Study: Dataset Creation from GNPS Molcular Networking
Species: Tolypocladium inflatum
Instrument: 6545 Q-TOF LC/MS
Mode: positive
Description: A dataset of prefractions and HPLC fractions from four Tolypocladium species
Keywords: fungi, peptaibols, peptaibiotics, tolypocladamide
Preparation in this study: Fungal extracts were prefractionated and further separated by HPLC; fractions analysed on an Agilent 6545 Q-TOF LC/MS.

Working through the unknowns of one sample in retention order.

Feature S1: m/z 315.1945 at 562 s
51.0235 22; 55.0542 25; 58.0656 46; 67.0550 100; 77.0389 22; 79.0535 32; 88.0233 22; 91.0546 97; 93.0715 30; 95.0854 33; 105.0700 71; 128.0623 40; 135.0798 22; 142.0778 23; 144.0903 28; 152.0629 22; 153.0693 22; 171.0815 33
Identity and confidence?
Low-mass fragments fit 105.0700 C8H9+, 95.0854 C7H11+, 91.0546 C7H7+, 77.0389 C6H5+, 67.0550 C5H7+, 58.0656 C3H8N+, 55.0542 C4H7+, 51.0235 C4H3+.

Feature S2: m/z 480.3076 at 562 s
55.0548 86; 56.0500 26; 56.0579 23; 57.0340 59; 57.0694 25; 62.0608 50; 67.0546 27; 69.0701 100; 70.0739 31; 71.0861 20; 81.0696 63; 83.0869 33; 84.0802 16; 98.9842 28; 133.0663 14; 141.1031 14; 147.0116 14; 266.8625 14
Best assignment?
Likely the lipid LPE 18:1 (C23H46NO7P, [M+H]+).
Fragment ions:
- 55.0548 C4H7+
- 56.0500 C3H6N+
- 57.0340 C3H5O+
- 57.0694 C4H9+
- 62.0608 C2H8NO+
- 67.0546 C5H7+
- 69.0701 C5H9+
- 71.0861 C5H11+
- 81.0696 C6H9+
- 84.0802 C5H10N+
- 98.9842 H4O4P+

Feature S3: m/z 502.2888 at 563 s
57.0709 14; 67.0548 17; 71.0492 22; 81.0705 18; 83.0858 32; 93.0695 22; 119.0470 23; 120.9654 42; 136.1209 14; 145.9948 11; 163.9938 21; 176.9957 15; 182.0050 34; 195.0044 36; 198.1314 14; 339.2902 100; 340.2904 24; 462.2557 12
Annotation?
Likely the lipid LPE 18:1 (C23H46NO7P, [M+Na]+).
Fragment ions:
- 57.0709 C4H9+
- 67.0548 C5H7+
- 71.0492 C4H7O+
- 81.0705 C6H9+
- 83.0858 C6H11+
- 93.0695 C7H9+
- 119.0470 C6H8NaO+
- 339.2902 C21H39O3+

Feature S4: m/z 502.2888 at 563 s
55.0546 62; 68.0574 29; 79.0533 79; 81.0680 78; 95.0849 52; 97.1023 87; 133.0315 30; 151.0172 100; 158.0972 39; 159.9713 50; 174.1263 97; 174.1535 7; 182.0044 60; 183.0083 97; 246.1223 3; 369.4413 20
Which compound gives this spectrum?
A weak lead: LPE 18:1, C23H46NO7P, [M+Na]+. This scan alone may not settle the call.
Fragment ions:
- 55.0546 C4H7+
- 95.0849 C7H11+
- 97.1023 C7H13+
- 158.0972 C11H12N+
- 174.1263 C10H17NNa+

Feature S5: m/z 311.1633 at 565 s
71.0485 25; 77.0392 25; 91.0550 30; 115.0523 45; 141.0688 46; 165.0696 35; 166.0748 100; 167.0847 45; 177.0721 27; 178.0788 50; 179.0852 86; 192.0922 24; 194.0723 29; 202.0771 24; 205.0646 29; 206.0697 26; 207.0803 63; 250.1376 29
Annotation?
Ion C20H23O3+, likely [M+H]+ of C20H22O3; structure open.

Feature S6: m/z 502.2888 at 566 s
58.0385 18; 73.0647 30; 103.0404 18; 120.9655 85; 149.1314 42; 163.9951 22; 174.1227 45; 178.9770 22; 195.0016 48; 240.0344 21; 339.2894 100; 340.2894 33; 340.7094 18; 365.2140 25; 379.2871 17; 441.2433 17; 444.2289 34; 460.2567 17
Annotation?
Likely the lipid LPE 18:1 (C23H46NO7P, [M+Na]+).

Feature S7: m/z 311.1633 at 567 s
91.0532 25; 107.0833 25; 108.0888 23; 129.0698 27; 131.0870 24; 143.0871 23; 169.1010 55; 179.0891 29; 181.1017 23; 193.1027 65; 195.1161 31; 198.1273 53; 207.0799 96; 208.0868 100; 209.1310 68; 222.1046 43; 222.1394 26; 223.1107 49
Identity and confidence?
Ion C20H23O3+, likely [M+H]+ of C20H22O3; structure open.

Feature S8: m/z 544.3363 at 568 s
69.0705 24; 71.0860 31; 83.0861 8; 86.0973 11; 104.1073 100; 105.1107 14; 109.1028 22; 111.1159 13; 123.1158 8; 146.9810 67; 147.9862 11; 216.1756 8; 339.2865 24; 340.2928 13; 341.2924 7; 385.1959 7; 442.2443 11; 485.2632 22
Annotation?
Likely the lipid LPC 18:1 (C26H52NO7P, [M+Na]+).
Fragment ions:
- 69.0705 C5H9+
- 71.0860 C5H11+
- 83.0861 C6H11+
- 86.0973 C5H12N+
- 104.1073 C5H14NO+
- 146.9810 C2H5NaO4P+
- 216.1756 C15H22N+
- 339.2865 C19H40NaO3+
- 485.2632 C23H43NaO7P+ loss of C3H9N

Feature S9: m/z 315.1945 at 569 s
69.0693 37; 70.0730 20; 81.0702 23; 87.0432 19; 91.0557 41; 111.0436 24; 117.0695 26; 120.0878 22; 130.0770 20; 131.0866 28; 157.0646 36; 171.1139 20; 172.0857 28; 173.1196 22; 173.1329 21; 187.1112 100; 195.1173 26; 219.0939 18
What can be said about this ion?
Ion C20H27O3+, likely [M+H]+ of C20H26O3; structure open.
Chance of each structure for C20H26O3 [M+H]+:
- CC(C)c1ccc2c(c1)C(=O)CC1C(C)(C(=O)O)CCCC21C: 13%
- not listed: 87%
Fragment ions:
- 69.0693 C5H9+
- 81.0702 C6H9+
- 87.0432 C4H7O2+
- 111.0436 C6H7O2+
- 117.0695 C9H9+
- 130.0770 C10H10+•
- 131.0866 C10H11+
- 157.0646 C11H9O+
- 173.1329 C13H17+
- 187.1112 C13H15O+
- 195.1173 C15H15+

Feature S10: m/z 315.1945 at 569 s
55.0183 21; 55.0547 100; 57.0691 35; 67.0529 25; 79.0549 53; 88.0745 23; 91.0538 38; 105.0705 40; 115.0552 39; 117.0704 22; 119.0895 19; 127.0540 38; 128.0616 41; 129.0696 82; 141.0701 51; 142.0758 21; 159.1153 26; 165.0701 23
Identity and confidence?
Ion C20H27O3+, likely [M+H]+ of C20H26O3; structure open.
Fragment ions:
- 55.0183 C3H3O+
- 55.0547 C4H7+
- 57.0691 C4H9+
- 79.0549 C6H7+
- 91.0538 C7H7+
- 105.0705 C8H9+
- 115.0552 C9H7+
- 117.0704 C9H9+
- 127.0540 C10H7+
- 128.0616 C10H8+•
- 129.0696 C10H9+
- 141.0701 C11H9+
- 165.0701 C13H9+

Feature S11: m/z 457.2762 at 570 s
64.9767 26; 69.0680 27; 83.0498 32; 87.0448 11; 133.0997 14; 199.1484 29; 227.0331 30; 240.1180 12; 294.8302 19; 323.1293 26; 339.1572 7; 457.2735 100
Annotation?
Low-mass fragments fit 87.0448 C4H7O2+, 83.0498 C5H7O+.

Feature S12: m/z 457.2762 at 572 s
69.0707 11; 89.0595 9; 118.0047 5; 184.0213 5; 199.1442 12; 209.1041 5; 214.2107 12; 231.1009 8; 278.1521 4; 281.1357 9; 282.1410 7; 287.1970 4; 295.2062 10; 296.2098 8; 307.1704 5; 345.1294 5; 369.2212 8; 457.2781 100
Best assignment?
Composition C22H42NaO8+; not identified further. This ion alone may not settle the call.

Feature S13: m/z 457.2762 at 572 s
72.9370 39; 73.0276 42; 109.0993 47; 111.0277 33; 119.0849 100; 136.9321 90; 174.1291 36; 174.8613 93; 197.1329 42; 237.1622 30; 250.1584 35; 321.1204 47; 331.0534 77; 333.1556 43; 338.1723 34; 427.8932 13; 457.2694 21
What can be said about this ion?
Ion formula probably C22H42NaO8+. This ion alone may not settle the call.

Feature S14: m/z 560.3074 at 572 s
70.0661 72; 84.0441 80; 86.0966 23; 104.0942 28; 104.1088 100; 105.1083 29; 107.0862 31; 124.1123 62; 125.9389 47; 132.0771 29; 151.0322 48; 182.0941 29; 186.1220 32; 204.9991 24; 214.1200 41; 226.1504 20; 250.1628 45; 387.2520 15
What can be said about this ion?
Ion formula probably C26H52KNO7P+. This scan alone may not settle the call.

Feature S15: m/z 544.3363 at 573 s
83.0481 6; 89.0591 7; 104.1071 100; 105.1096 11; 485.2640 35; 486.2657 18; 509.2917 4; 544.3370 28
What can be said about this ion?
Ion C26H52NNaO7P+, likely [M+Na]+ of C26H52NO7P; structure open. Likely class: Glycerophospholipids.
Fragment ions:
- 104.1071 C5H14NO+
- 485.2640 C23H43NaO7P+ loss of C3H9N
- 544.3370 precursor
